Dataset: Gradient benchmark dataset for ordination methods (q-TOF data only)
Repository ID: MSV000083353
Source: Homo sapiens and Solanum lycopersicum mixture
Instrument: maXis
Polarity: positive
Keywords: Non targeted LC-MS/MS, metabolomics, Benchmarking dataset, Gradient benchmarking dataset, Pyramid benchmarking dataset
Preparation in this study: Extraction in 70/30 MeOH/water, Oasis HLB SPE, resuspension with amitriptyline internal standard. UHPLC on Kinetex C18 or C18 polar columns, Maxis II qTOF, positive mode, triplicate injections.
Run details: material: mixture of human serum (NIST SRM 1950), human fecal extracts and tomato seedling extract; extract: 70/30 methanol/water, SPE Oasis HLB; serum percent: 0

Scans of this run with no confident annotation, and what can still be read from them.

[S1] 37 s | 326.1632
107.0487; 19 C7H7O+
110.0725; 7
123.0790; 11 C6H9N3+•
134.0749; 9
148.0625; 81 C6H6N5+
157.0513; 9 C8H5N4+
161.0820; 8 C8H9N4+
162.0753; 10
170.9303; 9
191.0870; 8
202.1138; 15
204.1311; 8
220.1200; 100 C10H14N5O+
221.1225; 12
222.1340; 19 C10H16N5O+
269.0558; 9
297.1691; 7
310.1123; 9
Tentative composition C17H20N5O2+. Estimated probability 0.61.
Structure candidates for C17H19N5O2 [M+H]+, most likely first: 11% 8-benzo[1,3]dioxol-,5-ylmethyl-9-butyl-9h-, CCCCn1c(Cc2ccc3c(c2)OCO3)nc2c(N)ncnc21 | 4% Oc1ccccc1CN1CCC(n2nnc3cccnc32)C(O)C1 (in silico) | 85% something else

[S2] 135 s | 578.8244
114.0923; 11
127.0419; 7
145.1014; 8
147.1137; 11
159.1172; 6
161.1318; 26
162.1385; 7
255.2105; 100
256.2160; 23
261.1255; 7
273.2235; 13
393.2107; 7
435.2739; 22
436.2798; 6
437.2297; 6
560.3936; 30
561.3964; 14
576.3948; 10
Fragments with one fitting formula: 161.1318 C12H17+, 159.1172 C12H15+, 145.1014 C11H13+. No formula scored well. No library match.

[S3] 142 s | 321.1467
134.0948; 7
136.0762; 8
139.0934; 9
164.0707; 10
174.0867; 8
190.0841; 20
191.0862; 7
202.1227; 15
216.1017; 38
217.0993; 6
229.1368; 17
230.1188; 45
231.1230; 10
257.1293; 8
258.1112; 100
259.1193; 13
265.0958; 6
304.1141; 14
Tentative composition C16H21N2O5+.

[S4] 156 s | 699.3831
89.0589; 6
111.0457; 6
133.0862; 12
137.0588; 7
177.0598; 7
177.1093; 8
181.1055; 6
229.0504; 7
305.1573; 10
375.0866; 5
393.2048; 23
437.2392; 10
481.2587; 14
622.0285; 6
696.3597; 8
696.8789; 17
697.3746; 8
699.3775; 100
Fragments with one fitting formula: 133.0862 C6H13O3+, 89.0589 C4H9O2+. Possible markers: 133.0862 (polyethylene glycol unit), 89.0589 (polyethylene glycol unit). No formula scored well. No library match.

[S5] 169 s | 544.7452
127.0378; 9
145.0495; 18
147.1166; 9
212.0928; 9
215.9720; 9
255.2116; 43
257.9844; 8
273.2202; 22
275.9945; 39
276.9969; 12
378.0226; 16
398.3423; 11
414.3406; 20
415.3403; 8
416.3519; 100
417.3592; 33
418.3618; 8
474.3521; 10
Fragments with one fitting formula: 147.1166 C11H15+. No formula scored well. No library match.

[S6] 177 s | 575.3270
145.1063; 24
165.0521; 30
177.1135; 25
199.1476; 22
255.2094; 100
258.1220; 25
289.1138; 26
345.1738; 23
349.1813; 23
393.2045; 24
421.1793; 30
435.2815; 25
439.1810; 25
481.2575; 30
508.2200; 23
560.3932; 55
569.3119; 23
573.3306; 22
Tentative composition C33H43N4O5+. Another ion of the same compound would help confirm this.

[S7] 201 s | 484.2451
119.0869; 8
123.0455; 12
136.0791; 9
152.0715; 11 C8H10NO2+
171.1175; 8 C13H15+
180.1039; 9
241.1360; 8
264.0568; 8
271.1453; 15 C16H19N2O2+
297.0897; 10
299.1373; 10
323.1422; 10 C24H19O+
329.1306; 17
331.1663; 38 C18H23N2O4+
341.1499; 8 C19H21N2O4+
359.1604; 100 C19H23N2O5+
360.1565; 25 C18H22N3O5+
401.3522; 9
Tentative composition C26H34N3O6+. A better scan would help confirm this. Estimated probability 0.76.

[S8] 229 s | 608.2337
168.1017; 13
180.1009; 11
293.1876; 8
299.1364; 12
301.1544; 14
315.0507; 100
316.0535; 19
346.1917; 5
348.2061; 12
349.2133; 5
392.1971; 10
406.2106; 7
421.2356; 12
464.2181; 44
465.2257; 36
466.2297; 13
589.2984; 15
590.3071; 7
Tentative composition C36H34NO8+. Another ion of the same compound would help confirm this.

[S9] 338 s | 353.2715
93.0702; 37 C7H9+
95.0843; 100
105.0688; 22
107.0862; 59 C8H11+
109.1008; 28 C8H13+
119.0833; 26
121.1014; 50 C9H13+
131.0854; 31 C10H11+
135.1170; 32 C10H15+
145.1024; 29
147.1160; 26 C11H15+
149.1324; 31 C11H17+
159.1164; 34 C12H15+
161.1287; 24
163.1504; 22
173.1330; 43 C13H17+
187.1478; 27 C14H19+
261.2231; 84
Composition C21H37O4+; not identified further. Estimated probability 1.00.

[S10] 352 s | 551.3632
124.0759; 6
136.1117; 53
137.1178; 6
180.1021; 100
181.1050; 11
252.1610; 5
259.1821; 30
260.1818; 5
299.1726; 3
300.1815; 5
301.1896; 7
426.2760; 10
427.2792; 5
Fragments with one fitting formula: 136.1117 C9H14N+, 124.0759 C7H10NO+. No formula scored well. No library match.

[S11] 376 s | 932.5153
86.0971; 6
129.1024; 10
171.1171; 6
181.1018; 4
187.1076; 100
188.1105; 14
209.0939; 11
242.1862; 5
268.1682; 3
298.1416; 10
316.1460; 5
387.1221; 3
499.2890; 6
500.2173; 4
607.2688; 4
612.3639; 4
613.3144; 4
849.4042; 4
Fragments with one fitting formula: 171.1171 C13H15+, 129.1024 C6H13N2O+, 86.0971 C5H12N+. No formula scored well. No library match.

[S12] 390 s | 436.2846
98.9857; 12
109.1004; 9 C8H13+
121.1016; 7 C9H13+
135.1197; 6
147.1233; 8
155.0135; 5
159.1192; 6
161.1298; 6
255.2059; 7
264.2675; 100 C18H34N+
265.2693; 29
266.2735; 5
273.2229; 5 C19H29O+
282.2772; 43
283.2873; 7
362.2442; 7 C18H37NO4P+ (C3H6O2 lost)
418.2712; 7 C21H41NO5P+ (H2O lost)
436.2844; 6 precursor
Composition C21H43NO6P+; not identified further. A better scan would help confirm this. Estimated probability 0.96.

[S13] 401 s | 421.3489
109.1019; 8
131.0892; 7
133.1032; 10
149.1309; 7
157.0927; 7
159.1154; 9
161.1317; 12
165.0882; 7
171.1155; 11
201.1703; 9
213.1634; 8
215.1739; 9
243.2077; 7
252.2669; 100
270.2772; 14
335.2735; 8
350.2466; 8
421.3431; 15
Fragments with one fitting formula: 109.1019 C8H13+. No formula scored well. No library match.

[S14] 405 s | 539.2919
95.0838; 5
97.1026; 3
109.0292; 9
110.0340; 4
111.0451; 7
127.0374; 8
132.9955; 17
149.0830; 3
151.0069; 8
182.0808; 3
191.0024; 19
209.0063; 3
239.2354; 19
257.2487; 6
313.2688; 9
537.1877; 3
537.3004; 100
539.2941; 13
Tentative composition C25H47O10S+. Another ion of the same compound would help confirm this. Much of the strong signal is not assigned to this ion.

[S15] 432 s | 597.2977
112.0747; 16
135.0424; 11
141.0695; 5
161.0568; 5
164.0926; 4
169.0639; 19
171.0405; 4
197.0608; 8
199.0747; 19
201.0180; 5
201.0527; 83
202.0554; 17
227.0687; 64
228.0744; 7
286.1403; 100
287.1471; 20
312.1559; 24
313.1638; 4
Tentative composition C36H41N2O6+. A better scan would help confirm this.

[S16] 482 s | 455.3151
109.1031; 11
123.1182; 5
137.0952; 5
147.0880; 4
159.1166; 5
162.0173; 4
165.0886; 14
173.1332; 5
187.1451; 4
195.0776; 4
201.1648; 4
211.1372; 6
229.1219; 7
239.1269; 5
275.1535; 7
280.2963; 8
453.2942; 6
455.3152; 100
Tentative composition C27H44NaO4+. Another ion of the same compound would help confirm this.

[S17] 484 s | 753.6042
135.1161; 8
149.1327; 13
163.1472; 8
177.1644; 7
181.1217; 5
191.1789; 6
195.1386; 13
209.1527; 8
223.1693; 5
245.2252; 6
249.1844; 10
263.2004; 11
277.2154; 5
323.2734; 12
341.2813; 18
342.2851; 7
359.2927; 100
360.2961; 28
Composition C48H81O6+; not identified further.

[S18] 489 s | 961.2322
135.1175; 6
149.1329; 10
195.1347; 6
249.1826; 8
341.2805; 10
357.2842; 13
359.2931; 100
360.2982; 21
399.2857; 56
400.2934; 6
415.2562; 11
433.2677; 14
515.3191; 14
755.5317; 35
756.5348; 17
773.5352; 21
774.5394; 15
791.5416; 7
Fragments with one fitting formula: 149.1329 C11H17+, 135.1175 C10H15+. No formula scored well. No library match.

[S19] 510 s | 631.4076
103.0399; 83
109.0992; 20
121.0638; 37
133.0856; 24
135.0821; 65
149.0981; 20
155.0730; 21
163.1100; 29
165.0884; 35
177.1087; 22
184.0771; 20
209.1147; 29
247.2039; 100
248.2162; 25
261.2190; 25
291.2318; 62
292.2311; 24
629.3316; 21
Tentative composition C33H59O11+. A better scan would help confirm this.

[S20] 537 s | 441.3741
107.0855; 20 C8H11+
109.1048; 17
121.0984; 15
133.1007; 21 C10H13+
135.1167; 16 C10H15+
149.0974; 14
151.0741; 22
155.0108; 22
159.1192; 17
161.1339; 15
163.1476; 16 C12H19+
165.0914; 100 C10H13O2+
175.1488; 24 C13H19+
189.1660; 20
201.1624; 14
207.1736; 16 C14H23O+
215.1790; 13 C16H23+
313.2722; 12
Tentative composition C30H49O2+. Estimated probability 0.55.

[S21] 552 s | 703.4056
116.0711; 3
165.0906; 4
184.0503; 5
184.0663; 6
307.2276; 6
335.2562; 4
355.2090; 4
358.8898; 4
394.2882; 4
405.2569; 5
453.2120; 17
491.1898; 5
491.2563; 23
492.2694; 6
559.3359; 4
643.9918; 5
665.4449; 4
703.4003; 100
Fragments with one fitting formula: 116.0711 C5H10NO2+. No formula scored well. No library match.

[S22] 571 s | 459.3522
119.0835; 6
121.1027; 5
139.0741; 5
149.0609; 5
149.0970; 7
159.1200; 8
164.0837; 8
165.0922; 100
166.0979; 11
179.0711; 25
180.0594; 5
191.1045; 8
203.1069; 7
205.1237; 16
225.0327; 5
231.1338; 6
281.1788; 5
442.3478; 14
Tentative composition C29H47O4+. A better scan would help confirm this.

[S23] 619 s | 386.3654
81.0705; 11 C6H9+
95.0872; 7
116.1069; 27 C6H14NO+
142.9973; 6
170.9944; 7
185.0145; 10
225.0451; 9
240.2692; 16 C16H34N+
252.2695; 73 C17H34N+
253.2674; 13
270.2789; 100 C17H36NO+
271.2867; 17
288.2913; 8 C17H38NO2+ (C6H10O lost)
311.1898; 8
323.1102; 9
350.3404; 9 C23H44NO+ (2 H2O lost)
368.3494; 55
369.3741; 7
Likely the lipid Cer 23:0;O2 (C23H47NO3, [M+H]+). Estimated probability 0.74.

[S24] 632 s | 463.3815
109.1003; 4
137.0905; 3
149.0972; 4
164.0846; 4
165.0916; 100 C10H13O2+
166.0933; 12
177.0952; 5
178.0915; 4
179.0719; 5
203.1100; 5
205.1231; 10 C13H17O2+
225.0920; 4
311.1900; 3
426.3462; 3
445.3460; 3
Tentative composition C29H51O4+. Another ion of the same compound would help confirm this. Estimated probability 0.84.

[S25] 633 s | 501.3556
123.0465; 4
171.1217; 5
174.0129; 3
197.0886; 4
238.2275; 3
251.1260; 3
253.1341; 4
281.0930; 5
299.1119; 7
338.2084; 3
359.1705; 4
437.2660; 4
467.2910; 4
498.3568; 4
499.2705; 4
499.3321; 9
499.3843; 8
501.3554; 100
Tentative composition C29H50NaO5+. A better scan would help confirm this.
